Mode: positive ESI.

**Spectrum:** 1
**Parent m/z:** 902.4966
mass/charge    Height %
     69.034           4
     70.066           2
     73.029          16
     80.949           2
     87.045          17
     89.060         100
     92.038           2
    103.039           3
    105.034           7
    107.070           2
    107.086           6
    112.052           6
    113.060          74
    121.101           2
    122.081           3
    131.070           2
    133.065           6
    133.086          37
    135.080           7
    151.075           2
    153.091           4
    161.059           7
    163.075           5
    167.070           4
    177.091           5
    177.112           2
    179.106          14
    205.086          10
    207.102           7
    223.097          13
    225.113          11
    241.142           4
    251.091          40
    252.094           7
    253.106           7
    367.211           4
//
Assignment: Fragments with one fitting formula: 89.060 C4H9O2+, 87.045 C4H7O2+, 73.029 C3H5O2+. Possible markers: 89.060 (polyethylene glycol unit). No formula scored well. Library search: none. Observed at 10.0 min.

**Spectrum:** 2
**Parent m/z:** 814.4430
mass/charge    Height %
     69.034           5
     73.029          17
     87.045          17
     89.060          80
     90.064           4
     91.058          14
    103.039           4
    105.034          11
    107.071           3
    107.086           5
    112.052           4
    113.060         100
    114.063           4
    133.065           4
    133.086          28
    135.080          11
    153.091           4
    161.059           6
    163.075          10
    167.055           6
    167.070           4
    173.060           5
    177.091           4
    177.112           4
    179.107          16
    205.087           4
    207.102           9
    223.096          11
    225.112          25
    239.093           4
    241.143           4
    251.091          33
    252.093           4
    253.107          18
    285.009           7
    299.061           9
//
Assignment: Fragments with one fitting formula: 89.060 C4H9O2+, 87.045 C4H7O2+, 73.029 C3H5O2+. Possible markers: 89.060 (polyethylene glycol unit). No formula scored well. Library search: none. Observed at 10.0 min.

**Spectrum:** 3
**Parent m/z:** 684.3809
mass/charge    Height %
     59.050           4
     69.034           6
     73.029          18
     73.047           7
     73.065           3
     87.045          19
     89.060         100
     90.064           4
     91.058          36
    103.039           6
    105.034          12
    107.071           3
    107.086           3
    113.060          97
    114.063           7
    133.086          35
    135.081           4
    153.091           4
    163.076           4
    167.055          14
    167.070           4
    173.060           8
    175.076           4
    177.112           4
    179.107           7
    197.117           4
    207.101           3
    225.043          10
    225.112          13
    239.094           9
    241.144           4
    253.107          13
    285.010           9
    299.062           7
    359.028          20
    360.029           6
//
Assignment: Fragments with one fitting formula: 103.039 C4H7O3+, 89.060 C4H9O2+, 87.045 C4H7O2+, 73.029 C3H5O2+. Possible markers: 89.060 (polyethylene glycol unit). No formula scored well. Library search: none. Observed at 10.0 min.

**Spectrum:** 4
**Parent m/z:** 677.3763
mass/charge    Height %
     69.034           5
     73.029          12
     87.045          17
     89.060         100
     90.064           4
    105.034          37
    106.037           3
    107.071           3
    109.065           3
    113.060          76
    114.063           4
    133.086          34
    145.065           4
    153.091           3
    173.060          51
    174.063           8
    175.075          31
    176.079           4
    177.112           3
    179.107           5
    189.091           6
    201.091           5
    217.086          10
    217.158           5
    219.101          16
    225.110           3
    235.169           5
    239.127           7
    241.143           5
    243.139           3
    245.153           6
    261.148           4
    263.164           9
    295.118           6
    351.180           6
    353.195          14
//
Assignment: Fragments with one fitting formula: 89.060 C4H9O2+, 87.045 C4H7O2+, 73.029 C3H5O2+. Possible markers: 89.060 (polyethylene glycol unit). No formula scored well. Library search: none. Observed at 10.0 min.

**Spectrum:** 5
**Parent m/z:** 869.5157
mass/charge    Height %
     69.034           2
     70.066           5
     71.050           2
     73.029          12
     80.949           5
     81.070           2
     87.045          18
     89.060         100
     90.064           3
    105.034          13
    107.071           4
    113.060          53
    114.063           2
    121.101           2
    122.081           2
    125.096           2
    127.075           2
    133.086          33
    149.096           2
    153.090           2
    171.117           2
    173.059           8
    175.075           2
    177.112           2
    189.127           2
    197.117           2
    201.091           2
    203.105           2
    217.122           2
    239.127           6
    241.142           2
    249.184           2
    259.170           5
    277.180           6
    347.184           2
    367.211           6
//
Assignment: Fragments with one fitting formula: 89.060 C4H9O2+, 87.045 C4H7O2+, 73.029 C3H5O2+. Possible markers: 89.060 (polyethylene glycol unit). No formula scored well. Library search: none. Observed at 10.1 min.

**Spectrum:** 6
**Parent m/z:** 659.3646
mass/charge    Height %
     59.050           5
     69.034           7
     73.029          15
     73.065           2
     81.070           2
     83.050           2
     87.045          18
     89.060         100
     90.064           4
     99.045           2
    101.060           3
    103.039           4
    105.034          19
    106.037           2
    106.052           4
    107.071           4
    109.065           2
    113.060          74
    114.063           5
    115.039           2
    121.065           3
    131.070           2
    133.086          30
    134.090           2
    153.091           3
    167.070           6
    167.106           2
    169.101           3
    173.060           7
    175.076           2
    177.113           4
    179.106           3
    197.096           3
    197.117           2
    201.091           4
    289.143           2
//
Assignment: Fragments with one fitting formula: 89.060 C4H9O2+, 87.045 C4H7O2+, 73.029 C3H5O2+, 59.050 C3H7O+. Possible markers: 89.060 (polyethylene glycol unit). Tentative formulas, best first: C33H55O13+, score 0.15. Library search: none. Observed at 10.1 min.

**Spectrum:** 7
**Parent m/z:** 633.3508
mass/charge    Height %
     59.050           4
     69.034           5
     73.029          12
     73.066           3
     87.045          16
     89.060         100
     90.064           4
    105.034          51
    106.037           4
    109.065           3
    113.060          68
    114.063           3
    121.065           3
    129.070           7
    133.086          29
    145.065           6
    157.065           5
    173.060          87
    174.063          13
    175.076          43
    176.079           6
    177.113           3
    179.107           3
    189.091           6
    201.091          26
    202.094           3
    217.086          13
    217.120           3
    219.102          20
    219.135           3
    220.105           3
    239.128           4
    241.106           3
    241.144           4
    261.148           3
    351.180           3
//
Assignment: Fragments with one fitting formula: 89.060 C4H9O2+, 87.045 C4H7O2+, 73.029 C3H5O2+. Possible markers: 89.060 (polyethylene glycol unit). No formula scored well. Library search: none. Observed at 10.1 min.

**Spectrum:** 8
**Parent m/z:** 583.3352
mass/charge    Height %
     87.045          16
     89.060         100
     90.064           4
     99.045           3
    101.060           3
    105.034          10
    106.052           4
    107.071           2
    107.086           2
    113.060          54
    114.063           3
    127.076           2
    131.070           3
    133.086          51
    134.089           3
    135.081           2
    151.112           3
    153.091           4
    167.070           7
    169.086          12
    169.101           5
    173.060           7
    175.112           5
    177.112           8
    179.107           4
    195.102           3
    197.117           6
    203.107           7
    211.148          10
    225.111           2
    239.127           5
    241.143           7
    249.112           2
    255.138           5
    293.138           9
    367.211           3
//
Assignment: Fragments with one fitting formula: 89.060 C4H9O2+, 87.045 C4H7O2+. Possible markers: 89.060 (polyethylene glycol unit). Tentative formulas, best first: C27H51O13+, score 0.10. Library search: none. Observed at 10.1 min.

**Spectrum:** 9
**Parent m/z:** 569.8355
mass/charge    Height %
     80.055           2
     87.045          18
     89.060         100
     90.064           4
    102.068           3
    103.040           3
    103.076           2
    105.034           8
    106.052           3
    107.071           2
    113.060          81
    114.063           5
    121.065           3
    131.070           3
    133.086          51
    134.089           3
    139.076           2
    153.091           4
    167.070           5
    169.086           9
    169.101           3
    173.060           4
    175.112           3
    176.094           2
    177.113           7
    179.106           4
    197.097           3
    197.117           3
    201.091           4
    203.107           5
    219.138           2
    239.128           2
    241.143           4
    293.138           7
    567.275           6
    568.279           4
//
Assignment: Fragments with one fitting formula: 89.060 C4H9O2+, 87.045 C4H7O2+. Possible markers: 89.060 (polyethylene glycol unit). No formula scored well. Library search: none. Observed at 10.1 min.

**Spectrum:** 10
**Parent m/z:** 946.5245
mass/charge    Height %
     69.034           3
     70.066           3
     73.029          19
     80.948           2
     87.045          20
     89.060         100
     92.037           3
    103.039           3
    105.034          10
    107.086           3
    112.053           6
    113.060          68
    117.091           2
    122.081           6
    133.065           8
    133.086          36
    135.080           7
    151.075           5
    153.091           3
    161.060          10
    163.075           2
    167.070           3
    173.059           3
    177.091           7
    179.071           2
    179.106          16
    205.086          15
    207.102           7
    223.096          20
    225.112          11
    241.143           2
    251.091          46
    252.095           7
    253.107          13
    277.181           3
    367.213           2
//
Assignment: Fragments with one fitting formula: 122.081 C4H12NO3+, 89.060 C4H9O2+, 87.045 C4H7O2+, 73.029 C3H5O2+. Possible markers: 89.060 (polyethylene glycol unit). No formula scored well. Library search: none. Observed at 10.1 min.

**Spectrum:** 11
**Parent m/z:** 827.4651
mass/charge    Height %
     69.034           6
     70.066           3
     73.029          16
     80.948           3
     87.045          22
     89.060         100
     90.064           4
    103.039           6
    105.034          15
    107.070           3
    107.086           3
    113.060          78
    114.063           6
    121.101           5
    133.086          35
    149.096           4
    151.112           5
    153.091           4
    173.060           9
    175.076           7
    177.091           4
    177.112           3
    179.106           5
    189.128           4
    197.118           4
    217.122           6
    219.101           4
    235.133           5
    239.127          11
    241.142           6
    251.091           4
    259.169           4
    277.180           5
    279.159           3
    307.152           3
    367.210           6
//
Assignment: Fragments with one fitting formula: 103.039 C4H7O3+, 89.060 C4H9O2+, 87.045 C4H7O2+, 73.029 C3H5O2+. Possible markers: 89.060 (polyethylene glycol unit). No formula scored well. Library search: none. Observed at 10.1 min.

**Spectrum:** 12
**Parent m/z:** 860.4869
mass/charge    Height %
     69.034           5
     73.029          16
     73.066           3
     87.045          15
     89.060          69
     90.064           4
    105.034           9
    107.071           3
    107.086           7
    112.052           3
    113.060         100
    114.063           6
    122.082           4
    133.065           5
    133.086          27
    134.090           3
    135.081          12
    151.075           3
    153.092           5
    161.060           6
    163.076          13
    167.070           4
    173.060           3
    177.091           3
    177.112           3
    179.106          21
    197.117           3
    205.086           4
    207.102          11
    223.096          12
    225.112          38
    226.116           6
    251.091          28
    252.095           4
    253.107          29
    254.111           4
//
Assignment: Fragments with one fitting formula: 89.060 C4H9O2+, 87.045 C4H7O2+, 73.029 C3H5O2+. Possible markers: 89.060 (polyethylene glycol unit). No formula scored well. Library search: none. Observed at 10.1 min.

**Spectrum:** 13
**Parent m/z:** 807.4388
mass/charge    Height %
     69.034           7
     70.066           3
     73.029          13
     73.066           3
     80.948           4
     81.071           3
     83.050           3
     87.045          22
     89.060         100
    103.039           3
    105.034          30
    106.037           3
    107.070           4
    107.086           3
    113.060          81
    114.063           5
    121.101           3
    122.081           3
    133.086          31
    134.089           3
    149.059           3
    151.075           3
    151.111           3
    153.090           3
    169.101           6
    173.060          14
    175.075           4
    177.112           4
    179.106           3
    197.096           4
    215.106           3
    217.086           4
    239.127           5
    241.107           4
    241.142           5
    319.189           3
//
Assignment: Fragments with one fitting formula: 89.060 C4H9O2+, 87.045 C4H7O2+, 73.029 C3H5O2+. Possible markers: 89.060 (polyethylene glycol unit). No formula scored well. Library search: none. Observed at 10.1 min.

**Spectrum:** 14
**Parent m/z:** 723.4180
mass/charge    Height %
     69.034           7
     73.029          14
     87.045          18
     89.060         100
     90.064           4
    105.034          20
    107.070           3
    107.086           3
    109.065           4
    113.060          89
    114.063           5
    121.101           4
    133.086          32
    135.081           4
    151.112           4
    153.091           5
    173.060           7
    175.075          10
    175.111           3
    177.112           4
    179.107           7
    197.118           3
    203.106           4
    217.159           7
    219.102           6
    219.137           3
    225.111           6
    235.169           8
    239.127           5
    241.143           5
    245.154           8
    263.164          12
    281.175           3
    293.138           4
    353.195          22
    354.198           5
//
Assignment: Fragments with one fitting formula: 89.060 C4H9O2+, 87.045 C4H7O2+, 73.029 C3H5O2+. Possible markers: 89.060 (polyethylene glycol unit). Tentative formulas, best first: C35H63O15+, score 0.21. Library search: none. Observed at 10.1 min.

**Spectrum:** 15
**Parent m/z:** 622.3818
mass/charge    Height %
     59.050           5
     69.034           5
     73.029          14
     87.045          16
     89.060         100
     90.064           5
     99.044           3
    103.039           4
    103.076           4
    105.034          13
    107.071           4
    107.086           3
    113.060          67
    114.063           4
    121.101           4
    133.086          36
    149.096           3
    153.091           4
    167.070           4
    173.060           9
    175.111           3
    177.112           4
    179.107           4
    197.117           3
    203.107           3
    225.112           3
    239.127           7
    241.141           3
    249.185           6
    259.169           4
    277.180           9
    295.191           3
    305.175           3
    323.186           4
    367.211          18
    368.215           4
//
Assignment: Fragments with one fitting formula: 89.060 C4H9O2+, 87.045 C4H7O2+, 73.029 C3H5O2+. Possible markers: 89.060 (polyethylene glycol unit). Tentative formulas, best first: C30H56NO12+, score 0.23. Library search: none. Observed at 10.1 min.

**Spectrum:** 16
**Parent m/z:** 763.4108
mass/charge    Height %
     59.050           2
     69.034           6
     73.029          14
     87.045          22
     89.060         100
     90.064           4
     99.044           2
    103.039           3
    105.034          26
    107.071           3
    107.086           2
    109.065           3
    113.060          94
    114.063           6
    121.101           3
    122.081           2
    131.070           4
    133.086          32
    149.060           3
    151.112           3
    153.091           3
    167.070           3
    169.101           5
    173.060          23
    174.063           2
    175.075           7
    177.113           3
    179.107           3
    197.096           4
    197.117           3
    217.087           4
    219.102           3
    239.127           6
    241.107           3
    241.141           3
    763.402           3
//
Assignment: Fragments with one fitting formula: 89.060 C4H9O2+, 87.045 C4H7O2+, 73.029 C3H5O2+. Possible markers: 89.060 (polyethylene glycol unit). No formula scored well. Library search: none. Observed at 10.1 min.

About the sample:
Organism or sample type: Theonella swinhoei
Instrument: Q Exactive
Strain: yellow chemotype
Title: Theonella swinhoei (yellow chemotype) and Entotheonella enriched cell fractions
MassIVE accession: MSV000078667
